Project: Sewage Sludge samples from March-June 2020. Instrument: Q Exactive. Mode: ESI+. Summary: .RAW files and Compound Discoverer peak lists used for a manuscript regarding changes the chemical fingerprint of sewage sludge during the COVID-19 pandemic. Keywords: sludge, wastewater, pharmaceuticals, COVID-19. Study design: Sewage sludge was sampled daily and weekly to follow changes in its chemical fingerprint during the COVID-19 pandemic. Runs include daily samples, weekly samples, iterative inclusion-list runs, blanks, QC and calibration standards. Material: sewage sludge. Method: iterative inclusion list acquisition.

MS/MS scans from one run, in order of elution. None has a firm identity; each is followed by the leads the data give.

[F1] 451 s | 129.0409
55.0551|3%, 59.9310|3%, 69.0709|2%, 83.0497|4%, 83.0610|4%, 83.0862|3%, 86.0356|28%, 87.0195|31% [C2H3N2O2+ loss of CH2N2], 118.9674|4%, 123.9657|4%, 129.0408|100% [precursor]
Annotation: [M+H]+ of C3H4N4O2; a weak lead is Terbuthylazine-TP MT24 (LM1), Nc1nc(O)nc(O)n1 or something close to it. Class: Triazines.
Chance of each structure for C3H4N4O2 [M+H]+: 0.46 Terbuthylazine-TP MT24 (LM1), Nc1nc(O)nc(O)n1; 0.03 N=c1nc(O)ncn1O (in silico); 0.51 other

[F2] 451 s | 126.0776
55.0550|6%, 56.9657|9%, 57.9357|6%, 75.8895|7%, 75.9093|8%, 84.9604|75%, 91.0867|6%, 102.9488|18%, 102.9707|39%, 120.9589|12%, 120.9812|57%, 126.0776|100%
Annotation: Likely inorganic or metal-containing ion.

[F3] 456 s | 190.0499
59.9535|5%, 63.8928|6%, 70.0660|23%, 75.9108|7%, 96.9741|6%, 156.1836|6%, 162.0548|100% [C9H8NO2+ loss of CO], 170.8395|7%, 181.1342|6%, 190.0500|80% [precursor]
Annotation: Tentatively Kynurenic acid, O=C(O)c1cc(=O)c2ccccc2[nH]1 (C10H7NO3, [M+H]+).
Chance of each structure for C10H7NO3 [M+H]+: 0.55 Kynurenic acid, O=C(O)c1cc(=O)c2ccccc2[nH]1; 0.07 (8-hydroxyquinolin-2-yl) formate, O=COc1ccc2cccc(O)c2n1; 0.05 4-acetyl-1,3-benzoxazole-2-carbaldehyde, CC(=O)c1cccc2oc(C=O)nc12; 0.33 other

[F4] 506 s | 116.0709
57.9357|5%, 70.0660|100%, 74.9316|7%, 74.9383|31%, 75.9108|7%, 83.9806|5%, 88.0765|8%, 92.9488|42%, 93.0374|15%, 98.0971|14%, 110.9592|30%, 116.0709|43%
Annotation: C5H9NO2, seen as [M+H]+; assigned to Proline, O=C(O)C1CCCN1.

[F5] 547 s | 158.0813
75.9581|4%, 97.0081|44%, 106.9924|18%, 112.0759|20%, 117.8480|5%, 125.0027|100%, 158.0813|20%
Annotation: Likely formula C7H11NO3 ([M+H]+, ion C7H12NO3+). Much of the strong signal is not assigned to this ion.

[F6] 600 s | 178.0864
75.8928|6%, 88.0221|31%, 126.1596|6%, 132.0445|10% [C8H6NO+ loss of C2H6O], 132.0808|21% [C9H10N+ loss of CH2O2], 160.0755|100% [C10H10NO+ loss of H2O], 172.9525|20%, 178.0862|21% [precursor]
Annotation: Tentative composition C10H12NO2+. The call may need more than this one scan.

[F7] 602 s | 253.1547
75.9103|6%, 151.0870|14% [C8H11N2O+], 207.1496|100% [C12H19N2O+ loss of CH2O2], 253.1553|27% [precursor]
Annotation: Likely formula C13H20N2O3 ([M+H]+, ion C13H21N2O3+). Class: Carboxylic acids and derivatives.

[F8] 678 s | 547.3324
87.0447|16% [C4H7O2+], 89.0603|100% [C4H9O2+ (*CCOCCO)], 133.0858|54% [C6H13O3+ (*CCOCCOCCO)], 177.1118|18%, 222.1684|7%, 275.8357|8%, 547.3283|20% [precursor]
Annotation: [M+H]+ of C24H50O13, probably dodecaethylene glycol, OCCOCCOCCOCCOCCOCCOCCOCCOCCOCCOCCOCCO. Class: Organooxygen compounds.
Chance of each structure for C24H50O13 [M+H]+: 0.84 dodecaethylene glycol, OCCOCCOCCOCCOCCOCCOCCOCCOCCOCCOCCOCCO; 0.16 other

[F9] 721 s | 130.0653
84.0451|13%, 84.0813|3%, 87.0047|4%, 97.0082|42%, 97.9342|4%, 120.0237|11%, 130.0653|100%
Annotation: Composition C9H8N+; not identified further. A better scan would help confirm this.

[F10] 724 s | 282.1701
55.0552|7% [C4H7+], 63.9512|6%, 100.0752|8% [C5H10NO+], 140.0709|18% [C7H10NO2+], 147.1808|7%, 150.0904|9%, 190.1596|13% [C13H20N+ loss of C2H4O4], 208.1694|30%, 218.1535|38%, 228.1382|10% [C15H18NO+ loss of 3 H2O], 234.2775|8%, 236.1640|86%, 246.1494|14% [C15H20NO2+ loss of 2 H2O], 264.1596|100% [C15H22NO3+ loss of H2O], 282.1703|27% [precursor]
Annotation: Likely formula C15H23NO4 ([M+H]+, ion C15H24NO4+).
Chance of each structure for C15H23NO4 [M+H]+: 0.09 Myxofacycline C, CC(C)CCCCC(=O)c1cc(CCCC(=O)O)no1; 0.07 CCC1C(=O)NC(C=O)(C(O)C2C=CCCC2)C1(C)O; 0.06 Dainic Acid A, CC(C)=CCC=C(C)C1CNC(C(=O)O)C1CC(=O)O; 0.04 CC12OC(=O)C1(CC1CCCCC1)NC(=O)C2CCO (in silico); 0.04 CC=CCCCCC(O)C12NC(=O)C(C)C1(C)OC2=O; 0.70 other

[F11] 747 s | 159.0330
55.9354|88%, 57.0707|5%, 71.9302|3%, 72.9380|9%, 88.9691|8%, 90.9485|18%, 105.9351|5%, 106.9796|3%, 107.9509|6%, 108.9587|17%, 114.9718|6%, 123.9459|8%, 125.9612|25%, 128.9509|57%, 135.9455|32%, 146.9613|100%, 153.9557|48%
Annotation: Likely inorganic or metal-containing ion.

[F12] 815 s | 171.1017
55.0552|83% [C4H7+], 67.0550|15% [C5H7+], 69.0707|48% [C5H9+], 71.0930|8%, 72.0452|80%, 75.0481|9%, 79.0551|15% [C6H7+ loss of C3H8O3], 81.0707|19% [C6H9+ loss of C3H6O3], 83.0863|78% [C6H11+ loss of C3H4O3], 89.0715|100%, 93.0705|10% [C7H9+ loss of C2H6O3], 97.1016|62% [C7H13+ loss of C2H2O3], 107.0857|17% [C8H11+ loss of CH2O2 + H2O], 111.1173|9%, 125.0961|34% [C8H13O+ loss of CH2O2], 135.1165|10%, 153.1270|12%
Annotation: Composition C9H15O3+; not identified further.
Chance of each structure: 0.21 Azelaic acid, O=C(O)CCCCCCCC(=O)O as [M+H-H2O]+; 0.07 4-hydroxybut-2-enyl 3-methylbut-2-enoate, CC(C)=CC(=O)OCC=CCO as [M+H]+; 0.72 other

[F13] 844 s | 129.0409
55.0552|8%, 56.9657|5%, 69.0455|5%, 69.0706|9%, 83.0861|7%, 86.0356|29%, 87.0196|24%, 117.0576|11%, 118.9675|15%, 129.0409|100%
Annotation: [M+H]+ of C3H4N4O2; a weak lead is Terbuthylazine-TP MT24 (LM1), Nc1nc(O)nc(O)n1 or something close to it.

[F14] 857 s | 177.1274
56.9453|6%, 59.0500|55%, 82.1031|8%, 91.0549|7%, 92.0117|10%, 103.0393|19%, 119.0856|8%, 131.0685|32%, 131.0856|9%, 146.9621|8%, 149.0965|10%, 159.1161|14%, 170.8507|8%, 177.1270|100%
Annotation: Tentative composition C12H17O+. The call may need more than this one scan.

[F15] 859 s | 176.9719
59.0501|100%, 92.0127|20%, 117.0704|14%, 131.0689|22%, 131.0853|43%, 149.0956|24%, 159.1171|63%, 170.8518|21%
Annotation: Not annotated.
